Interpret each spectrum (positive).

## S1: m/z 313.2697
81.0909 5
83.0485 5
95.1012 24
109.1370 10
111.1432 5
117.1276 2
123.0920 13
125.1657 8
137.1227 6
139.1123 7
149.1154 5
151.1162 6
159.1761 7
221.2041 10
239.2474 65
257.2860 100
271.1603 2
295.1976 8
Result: Unknown. Observed at 64.5 min.

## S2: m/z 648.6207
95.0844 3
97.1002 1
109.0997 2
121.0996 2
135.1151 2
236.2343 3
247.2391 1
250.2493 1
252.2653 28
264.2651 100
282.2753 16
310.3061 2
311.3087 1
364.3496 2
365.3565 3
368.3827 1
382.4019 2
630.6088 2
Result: Reads as inorganic or metal-containing ion. A better scan would help confirm this. Observed at 65.0 min.

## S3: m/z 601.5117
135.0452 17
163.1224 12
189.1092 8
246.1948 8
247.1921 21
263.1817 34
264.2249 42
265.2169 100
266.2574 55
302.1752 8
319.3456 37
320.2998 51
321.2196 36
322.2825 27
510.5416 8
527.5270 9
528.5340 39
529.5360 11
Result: By mass alone: 163.1224 C10H15N2+. Observed at 66.3 min.

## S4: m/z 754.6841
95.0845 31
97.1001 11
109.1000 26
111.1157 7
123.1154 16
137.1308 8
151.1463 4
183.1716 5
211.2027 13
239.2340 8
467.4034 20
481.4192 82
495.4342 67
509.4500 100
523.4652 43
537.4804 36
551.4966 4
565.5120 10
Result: Candidate ion formulas, none certain: C46H93NO4P+ (score 0.32, explains 57%). Observed at 68.8 min.

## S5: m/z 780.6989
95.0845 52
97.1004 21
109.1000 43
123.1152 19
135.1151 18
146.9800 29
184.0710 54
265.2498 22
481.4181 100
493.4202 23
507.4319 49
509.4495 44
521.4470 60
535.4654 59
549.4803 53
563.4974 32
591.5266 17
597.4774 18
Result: By mass alone: 97.1004 C7H13+. Observed at 68.9 min.

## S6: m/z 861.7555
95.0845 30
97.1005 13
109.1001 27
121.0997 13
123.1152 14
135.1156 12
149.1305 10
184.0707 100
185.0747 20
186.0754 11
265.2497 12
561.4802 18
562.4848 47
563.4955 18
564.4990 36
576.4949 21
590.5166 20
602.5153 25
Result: By mass alone: 97.1005 C7H13+. Observed at 69.9 min.

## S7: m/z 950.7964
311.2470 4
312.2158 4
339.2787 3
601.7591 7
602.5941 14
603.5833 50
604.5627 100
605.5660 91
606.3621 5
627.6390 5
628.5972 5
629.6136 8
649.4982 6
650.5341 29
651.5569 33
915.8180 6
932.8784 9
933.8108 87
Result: Tentative composition C57H109NO7P+. A better scan would help confirm this. Observed at 70.1 min.

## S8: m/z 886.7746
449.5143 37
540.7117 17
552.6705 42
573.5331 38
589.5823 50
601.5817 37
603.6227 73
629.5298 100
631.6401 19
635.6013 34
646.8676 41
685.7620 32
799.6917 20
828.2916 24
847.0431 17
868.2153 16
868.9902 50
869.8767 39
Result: Tentative composition C56H102NO6+. What was isolated is the M+2 isotope of that ion. Observed at 70.1 min.

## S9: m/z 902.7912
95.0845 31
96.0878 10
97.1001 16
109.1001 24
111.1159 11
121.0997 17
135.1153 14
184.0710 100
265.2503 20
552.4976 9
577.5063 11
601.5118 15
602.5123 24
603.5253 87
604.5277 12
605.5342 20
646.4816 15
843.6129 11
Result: By mass alone: 111.1159 C8H15+. Observed at 70.2 min.

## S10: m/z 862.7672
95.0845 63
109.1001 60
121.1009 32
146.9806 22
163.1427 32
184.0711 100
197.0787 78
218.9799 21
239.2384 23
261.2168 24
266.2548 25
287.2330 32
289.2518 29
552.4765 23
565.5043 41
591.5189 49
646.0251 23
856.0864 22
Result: By mass alone: 121.1009 C9H13+. Observed at 70.3 min.

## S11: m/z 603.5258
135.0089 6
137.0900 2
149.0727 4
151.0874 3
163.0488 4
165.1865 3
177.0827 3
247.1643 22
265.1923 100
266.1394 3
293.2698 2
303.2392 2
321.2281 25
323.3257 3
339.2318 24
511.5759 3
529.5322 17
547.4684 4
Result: Tentative composition C39H69O4+. What was isolated is the M+2 isotope of that ion. Observed at 70.4 min.

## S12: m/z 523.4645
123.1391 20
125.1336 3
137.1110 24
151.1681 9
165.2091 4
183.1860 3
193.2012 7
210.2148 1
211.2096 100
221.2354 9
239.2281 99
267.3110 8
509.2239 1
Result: Tentative composition C33H61O4+. What was isolated is the M+2 isotope of that ion. Observed at 70.5 min.

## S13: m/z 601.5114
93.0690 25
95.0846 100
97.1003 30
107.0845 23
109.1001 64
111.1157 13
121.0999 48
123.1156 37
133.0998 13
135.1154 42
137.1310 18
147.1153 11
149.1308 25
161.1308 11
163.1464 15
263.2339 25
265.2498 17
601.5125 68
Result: By mass alone: 97.1003 C7H13+, 95.0846 C7H11+, 93.0690 C7H9+. Observed at 70.5 min.

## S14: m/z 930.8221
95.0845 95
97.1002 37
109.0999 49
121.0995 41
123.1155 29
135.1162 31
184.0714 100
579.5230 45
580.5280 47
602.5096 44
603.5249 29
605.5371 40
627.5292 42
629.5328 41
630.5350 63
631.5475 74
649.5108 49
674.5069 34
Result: By mass alone: 135.1162 C10H15+. Observed at 70.9 min.

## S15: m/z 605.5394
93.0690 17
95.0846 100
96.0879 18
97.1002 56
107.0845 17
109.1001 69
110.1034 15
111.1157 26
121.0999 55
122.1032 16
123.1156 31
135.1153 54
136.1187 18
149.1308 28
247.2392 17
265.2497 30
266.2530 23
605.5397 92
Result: By mass alone: 95.0846 C7H11+, 93.0690 C7H9+. Observed at 71.2 min.

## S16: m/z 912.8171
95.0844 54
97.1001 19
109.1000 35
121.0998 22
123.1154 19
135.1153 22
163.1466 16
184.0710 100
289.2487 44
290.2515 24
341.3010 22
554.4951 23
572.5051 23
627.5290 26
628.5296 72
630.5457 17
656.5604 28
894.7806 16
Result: Unassigned. Observed at 71.5 min.

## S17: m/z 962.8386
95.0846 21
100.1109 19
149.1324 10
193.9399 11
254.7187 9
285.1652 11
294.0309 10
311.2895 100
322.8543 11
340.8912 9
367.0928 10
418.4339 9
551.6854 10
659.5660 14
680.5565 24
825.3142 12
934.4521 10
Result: By mass alone: 149.1324 C11H17+, 95.0846 C7H11+. Observed at 72.0 min.

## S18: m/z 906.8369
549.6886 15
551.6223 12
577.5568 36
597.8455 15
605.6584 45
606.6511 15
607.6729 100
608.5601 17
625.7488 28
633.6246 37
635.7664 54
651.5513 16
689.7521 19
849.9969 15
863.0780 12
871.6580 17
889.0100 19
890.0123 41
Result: Tentative composition C57H110NO6+. What was isolated is the M+2 isotope of that ion. Observed at 72.7 min.

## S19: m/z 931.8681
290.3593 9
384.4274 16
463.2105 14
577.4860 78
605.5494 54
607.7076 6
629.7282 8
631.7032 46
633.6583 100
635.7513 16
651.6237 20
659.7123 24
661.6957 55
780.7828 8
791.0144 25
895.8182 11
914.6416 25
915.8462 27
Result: Tentative composition C60H115O6+. Observed at 72.8 min.

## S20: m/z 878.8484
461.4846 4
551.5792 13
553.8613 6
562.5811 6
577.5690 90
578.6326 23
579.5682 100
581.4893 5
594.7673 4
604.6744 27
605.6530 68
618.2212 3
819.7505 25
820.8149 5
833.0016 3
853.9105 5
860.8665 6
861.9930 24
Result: Tentative composition C56H112NO5+. A better scan would help confirm this. Observed at 73.0 min.

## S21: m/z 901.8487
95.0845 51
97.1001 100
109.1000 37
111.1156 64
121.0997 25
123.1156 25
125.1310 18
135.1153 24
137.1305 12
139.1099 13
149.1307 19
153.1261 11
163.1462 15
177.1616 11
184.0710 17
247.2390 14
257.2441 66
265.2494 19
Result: No annotation. Observed at 73.3 min.

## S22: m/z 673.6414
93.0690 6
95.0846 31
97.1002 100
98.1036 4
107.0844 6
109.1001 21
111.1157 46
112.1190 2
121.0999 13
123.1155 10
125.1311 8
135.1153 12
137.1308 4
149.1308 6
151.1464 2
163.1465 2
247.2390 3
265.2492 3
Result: By mass alone: 95.0846 C7H11+, 93.0690 C7H9+. Observed at 73.8 min.

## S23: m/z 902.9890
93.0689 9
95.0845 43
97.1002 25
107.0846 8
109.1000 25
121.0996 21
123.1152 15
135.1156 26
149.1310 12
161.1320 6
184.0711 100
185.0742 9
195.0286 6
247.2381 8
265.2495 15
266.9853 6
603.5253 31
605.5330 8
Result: By mass alone: 161.1320 C12H17+, 107.0846 C8H11+. Observed at 74.7 min.

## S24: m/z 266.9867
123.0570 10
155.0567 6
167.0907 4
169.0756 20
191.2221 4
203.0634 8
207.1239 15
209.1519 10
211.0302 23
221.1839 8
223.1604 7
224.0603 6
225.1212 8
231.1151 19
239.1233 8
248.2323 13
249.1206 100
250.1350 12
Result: Reads as inorganic or metal-containing ion. A better scan would help confirm this. Observed at 75.5 min.

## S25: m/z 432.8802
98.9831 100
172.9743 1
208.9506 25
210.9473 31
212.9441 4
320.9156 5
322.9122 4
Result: Reads as inorganic or metal-containing ion. Observed at 75.7 min.

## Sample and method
Species: Homo sapiens
Acquired on: LTQ Orbitrap Velos
Strain: Calu-3
Time: 36 h
Extract: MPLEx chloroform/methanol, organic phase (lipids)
Treatment: pandemic H1N1 influenza virus (Cal04)
Material: cultured lung cells, lipid extract
Method: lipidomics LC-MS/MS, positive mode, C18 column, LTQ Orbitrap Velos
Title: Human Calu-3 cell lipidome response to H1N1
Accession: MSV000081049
